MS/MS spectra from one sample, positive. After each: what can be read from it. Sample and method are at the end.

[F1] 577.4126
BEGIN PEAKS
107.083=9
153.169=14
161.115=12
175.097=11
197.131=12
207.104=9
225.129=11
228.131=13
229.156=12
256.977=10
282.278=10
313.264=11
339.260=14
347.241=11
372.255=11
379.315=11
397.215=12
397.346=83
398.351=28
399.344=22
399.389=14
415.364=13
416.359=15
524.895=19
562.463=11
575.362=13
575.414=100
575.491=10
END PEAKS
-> Tentative composition C34H57O7+. A better scan would help confirm this. Much of the strong signal is not assigned to this ion. Retention time: 7.2 min.

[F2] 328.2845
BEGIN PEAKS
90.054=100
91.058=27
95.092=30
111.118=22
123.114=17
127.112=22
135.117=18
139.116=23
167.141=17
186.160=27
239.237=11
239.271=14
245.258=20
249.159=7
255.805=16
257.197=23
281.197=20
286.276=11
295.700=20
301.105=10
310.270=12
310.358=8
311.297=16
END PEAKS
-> C19H38NO3+; most likely C19H37NO3 as [M+H]+. No structure assigned. Retention time: 7.2 min.
Candidates for C19H37NO3 [M+H]+, with the chance of each: Ala-C16:0, CCCCCCCCCCCCCCCC(=O)NC(C)C(=O)O: 0.38 | other: 0.62
Assigned peaks: 239.271 C17H35+ loss of C2H3NO3 | 239.237 C16H31O+ loss of C3H7NO2 | 135.117 C10H15+ | 127.112 C8H15O+ | 111.118 C8H15+ | 90.054 C3H8NO2+

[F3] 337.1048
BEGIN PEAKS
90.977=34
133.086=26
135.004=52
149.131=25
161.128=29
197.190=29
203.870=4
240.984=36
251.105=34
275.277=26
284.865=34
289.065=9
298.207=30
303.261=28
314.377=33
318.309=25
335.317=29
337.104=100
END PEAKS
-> Tentative composition C18H18NaO5+. Much of the strong signal is not assigned to this ion. Retention time: 7.3 min.

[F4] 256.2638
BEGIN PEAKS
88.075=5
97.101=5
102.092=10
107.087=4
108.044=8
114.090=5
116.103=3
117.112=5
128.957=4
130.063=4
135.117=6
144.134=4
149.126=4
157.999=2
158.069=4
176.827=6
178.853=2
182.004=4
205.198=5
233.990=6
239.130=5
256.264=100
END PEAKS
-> Tentative composition C16H34NO+. Retention time: 7.3 min.

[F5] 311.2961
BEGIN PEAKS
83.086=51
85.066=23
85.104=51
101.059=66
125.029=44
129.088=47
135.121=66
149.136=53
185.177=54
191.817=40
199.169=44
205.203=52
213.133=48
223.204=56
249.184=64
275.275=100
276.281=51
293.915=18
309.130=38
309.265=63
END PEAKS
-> Tentative composition C20H39O2+. A better scan would help confirm this. Retention time: 7.3 min.

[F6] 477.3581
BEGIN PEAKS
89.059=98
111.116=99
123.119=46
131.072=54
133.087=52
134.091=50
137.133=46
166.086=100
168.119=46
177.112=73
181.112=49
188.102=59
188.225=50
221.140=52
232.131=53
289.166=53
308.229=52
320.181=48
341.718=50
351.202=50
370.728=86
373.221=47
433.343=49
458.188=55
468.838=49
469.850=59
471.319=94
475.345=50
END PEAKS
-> Tentative composition C29H49O5+. Much of the strong signal is not assigned to this ion. Retention time: 7.4 min.

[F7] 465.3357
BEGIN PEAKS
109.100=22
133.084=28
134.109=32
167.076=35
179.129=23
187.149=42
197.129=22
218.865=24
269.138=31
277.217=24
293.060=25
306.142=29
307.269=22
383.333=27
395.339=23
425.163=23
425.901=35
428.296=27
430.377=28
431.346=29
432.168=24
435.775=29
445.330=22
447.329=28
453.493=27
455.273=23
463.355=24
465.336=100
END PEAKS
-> Tentative composition C29H46NaO3+. Another ion of the same compound would help confirm this. Much of the strong signal is not assigned to this ion. Retention time: 7.4 min.

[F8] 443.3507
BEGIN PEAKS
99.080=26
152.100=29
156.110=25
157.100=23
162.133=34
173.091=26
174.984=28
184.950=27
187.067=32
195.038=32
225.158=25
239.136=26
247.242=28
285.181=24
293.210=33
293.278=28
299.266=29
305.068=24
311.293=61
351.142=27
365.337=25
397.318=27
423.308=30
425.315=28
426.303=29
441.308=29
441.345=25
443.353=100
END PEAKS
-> Tentative composition C29H47O3+. Much of the strong signal is not assigned to this ion. Retention time: 7.4 min.

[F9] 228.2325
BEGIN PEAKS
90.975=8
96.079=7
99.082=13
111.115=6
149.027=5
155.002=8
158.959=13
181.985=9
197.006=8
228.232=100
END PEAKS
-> Tentative composition C14H30NO+. A better scan would help confirm this. Retention time: 7.5 min.

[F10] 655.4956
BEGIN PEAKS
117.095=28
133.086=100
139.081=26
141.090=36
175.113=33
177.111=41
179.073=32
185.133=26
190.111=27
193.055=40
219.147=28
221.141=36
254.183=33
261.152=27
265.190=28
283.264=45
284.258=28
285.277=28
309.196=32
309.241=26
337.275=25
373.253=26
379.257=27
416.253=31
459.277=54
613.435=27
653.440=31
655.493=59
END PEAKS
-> Tentative composition C34H71O11+. Another ion of the same compound would help confirm this. Much of the strong signal is not assigned to this ion. Retention time: 7.5 min.

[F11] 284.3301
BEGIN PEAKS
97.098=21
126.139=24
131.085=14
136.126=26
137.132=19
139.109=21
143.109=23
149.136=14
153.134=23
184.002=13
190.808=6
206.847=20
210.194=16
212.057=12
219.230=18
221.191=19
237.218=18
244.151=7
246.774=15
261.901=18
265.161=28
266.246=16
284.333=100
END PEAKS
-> Formula: undetermined. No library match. Retention time: 7.6 min.

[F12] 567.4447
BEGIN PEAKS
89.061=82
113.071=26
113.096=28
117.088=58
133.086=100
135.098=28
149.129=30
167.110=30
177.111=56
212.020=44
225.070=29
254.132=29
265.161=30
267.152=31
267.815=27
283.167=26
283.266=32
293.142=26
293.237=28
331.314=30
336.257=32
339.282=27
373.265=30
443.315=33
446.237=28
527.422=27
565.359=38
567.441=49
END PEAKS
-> Tentative composition C30H63O9+. A better scan would help confirm this. Much of the strong signal is not assigned to this ion. Retention time: 7.6 min.

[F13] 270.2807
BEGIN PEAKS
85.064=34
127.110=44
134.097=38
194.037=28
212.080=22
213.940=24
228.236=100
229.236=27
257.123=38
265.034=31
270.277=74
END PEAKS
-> Tentative composition C17H36NO+. A better scan would help confirm this. Much of the strong signal is not assigned to this ion. Retention time: 7.6 min.

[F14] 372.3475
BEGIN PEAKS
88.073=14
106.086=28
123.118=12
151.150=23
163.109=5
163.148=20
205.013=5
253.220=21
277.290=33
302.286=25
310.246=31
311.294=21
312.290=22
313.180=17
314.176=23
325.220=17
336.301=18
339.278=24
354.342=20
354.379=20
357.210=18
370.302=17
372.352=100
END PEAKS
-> Fragments with one fitting formula: 163.148 C12H19+, 106.086 C4H12NO2+. Formula: undetermined. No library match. Retention time: 7.6 min.

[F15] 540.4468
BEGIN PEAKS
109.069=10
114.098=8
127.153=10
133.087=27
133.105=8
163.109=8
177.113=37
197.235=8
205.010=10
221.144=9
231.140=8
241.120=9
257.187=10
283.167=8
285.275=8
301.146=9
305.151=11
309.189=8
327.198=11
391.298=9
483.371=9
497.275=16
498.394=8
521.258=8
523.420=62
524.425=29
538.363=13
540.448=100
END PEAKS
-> Tentative composition C28H62NO8+. Retention time: 7.6 min.

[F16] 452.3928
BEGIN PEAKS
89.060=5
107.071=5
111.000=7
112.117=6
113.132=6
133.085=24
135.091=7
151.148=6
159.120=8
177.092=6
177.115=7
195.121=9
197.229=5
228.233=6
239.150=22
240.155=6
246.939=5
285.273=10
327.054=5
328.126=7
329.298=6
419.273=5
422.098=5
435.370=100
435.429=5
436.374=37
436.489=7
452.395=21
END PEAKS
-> C24H54NO6+; most likely C24H50O6 as [M+NH4]+. No structure assigned. Likely class: Organooxygen compounds. A better scan would help confirm this. Retention time: 7.6 min.
Candidates for C24H50O6 [M+NH4]+, with the chance of each: CCCCCCCCCCCCCCOCCOCCOCCOCCOCCO: 0.47 | other: 0.53
Assigned peaks: 452.395 C24H54NO6+ precursor | 435.370 C24H51O6+ loss of NH3 | 239.150 C10H23O6+ | 228.233 C14H30NO+ | 195.121 C8H19O5+ | 151.148 C11H19+ | 113.132 C8H17+ | 107.071 C4H11O3+

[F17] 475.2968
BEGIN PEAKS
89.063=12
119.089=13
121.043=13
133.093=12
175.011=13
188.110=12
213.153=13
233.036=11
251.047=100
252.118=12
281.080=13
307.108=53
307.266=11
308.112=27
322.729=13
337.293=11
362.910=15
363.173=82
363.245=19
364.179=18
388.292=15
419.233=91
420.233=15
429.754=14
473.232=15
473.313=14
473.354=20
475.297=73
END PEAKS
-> Tentative composition C28H44O4P+. Likely class: Organic phosphoric acids and derivatives. Retention time: 7.6 min.
Candidates for C28H43O4P [M+H]+, with the chance of each: CC(C)(C)CC(C)(C)c1ccc(OP(=O)(O)Oc2ccc(C(C)(C)CC(C)(C)C)cc2)cc1: 0.19 | bis(2,4-ditert-butylphenyl) hydrogen phosphate, CC(C)(C)c1ccc(OP(=O)(O)Oc2ccc(C(C)(C)C)cc2C(C)(C)C)c(C(C)(C)C)c1: 0.05 | bis(4-octylphenyl) hydrogen phosphate, CCCCCCCCc1ccc(OP(=O)(O)Oc2ccc(CCCCCCCC)cc2)cc1: 0.04 | other: 0.72
Assigned peaks: 475.297 C28H44O4P+ precursor | 419.233 C24H36O4P+ loss of C4H8 | 364.179 C20H29O4P+• | 363.173 C20H28O4P+ | 307.108 C16H20O4P+ | 233.036 C12H10O3P+

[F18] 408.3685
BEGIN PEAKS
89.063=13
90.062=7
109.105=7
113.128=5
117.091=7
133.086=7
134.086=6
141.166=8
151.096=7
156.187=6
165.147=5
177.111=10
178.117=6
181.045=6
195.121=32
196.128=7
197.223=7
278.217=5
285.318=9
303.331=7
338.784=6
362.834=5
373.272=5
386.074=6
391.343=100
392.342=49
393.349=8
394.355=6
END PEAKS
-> Tentative composition C22H50NO5+. A better scan would help confirm this. Retention time: 7.6 min.

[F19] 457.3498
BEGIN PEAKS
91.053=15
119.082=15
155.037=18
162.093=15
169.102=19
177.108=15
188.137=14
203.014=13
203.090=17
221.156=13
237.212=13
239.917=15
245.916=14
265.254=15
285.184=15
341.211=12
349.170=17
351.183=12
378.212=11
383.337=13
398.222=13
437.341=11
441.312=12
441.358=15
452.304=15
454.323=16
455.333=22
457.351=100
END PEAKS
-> Tentative composition C24H50NaO6+. Another ion of the same compound would help confirm this. Retention time: 7.7 min.

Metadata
Study organism: Homo sapiens
Instrument: maXis
Preparation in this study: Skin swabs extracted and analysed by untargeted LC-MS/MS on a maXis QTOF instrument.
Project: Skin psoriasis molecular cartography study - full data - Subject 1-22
